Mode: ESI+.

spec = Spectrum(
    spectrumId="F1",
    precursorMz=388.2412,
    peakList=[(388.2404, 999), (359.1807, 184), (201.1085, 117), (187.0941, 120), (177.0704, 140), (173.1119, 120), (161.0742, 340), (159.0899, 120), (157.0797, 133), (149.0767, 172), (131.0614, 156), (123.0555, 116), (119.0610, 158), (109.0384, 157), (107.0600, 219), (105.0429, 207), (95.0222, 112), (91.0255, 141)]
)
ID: Low-mass fragments fit 123.0555 C6H7N2O+, 119.0610 C7H7N2+, 107.0600 C6H7N2+. RT = 25 s

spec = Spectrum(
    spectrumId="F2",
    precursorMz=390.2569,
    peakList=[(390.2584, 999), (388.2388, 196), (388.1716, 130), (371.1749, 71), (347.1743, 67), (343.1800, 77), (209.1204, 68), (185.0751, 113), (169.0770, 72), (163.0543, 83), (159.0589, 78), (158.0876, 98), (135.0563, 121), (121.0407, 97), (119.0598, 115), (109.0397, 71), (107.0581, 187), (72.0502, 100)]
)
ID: Low-mass fragments fit 119.0598 C7H7N2+, 109.0397 C5H5N2O+. RT = 30 s

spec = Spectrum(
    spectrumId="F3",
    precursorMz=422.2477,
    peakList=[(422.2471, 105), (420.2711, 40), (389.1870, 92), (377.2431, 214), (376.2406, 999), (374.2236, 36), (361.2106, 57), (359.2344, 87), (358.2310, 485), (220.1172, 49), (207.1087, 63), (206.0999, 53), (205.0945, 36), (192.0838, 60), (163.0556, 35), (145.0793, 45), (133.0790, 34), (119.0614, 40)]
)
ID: Mass differences fit CH2O2 to 376.2406, CH2O2 + H2O to 358.2310. Formula candidates: C22H36N3O3S+ (score 0.48, explains 47%). RT = 37 s

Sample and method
Species: Sarcophyton glaucum
Mass spectrometer: maXis
Sample metadata: material: soft coral crude extract; latitude and longitude as deposited: 7.26 N, 134.52 E; extract: dichloromethane-methanol (1:1); method: C18 reverse phase, ESI positive, maXis; setting: Short Drop-Off, outer slope; strain: S. glaucum clade D
Title: Sarcophyton coral samples from Palau
